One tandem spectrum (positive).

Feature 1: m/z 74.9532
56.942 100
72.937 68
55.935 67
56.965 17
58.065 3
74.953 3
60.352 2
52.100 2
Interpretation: Likely inorganic or metal-containing ion. Elutes at 1.2 min.

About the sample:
Organism or sample type: Mus musculus
Acquired on: Orbitrap ID-X
Preparation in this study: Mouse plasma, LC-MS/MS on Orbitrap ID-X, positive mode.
Sample: time: 3 h; method: positive mode, Orbitrap ID-X; material: plasma; treatment: Daboia russelii venom
Project: Snake Metabolomics bothrops Daboia
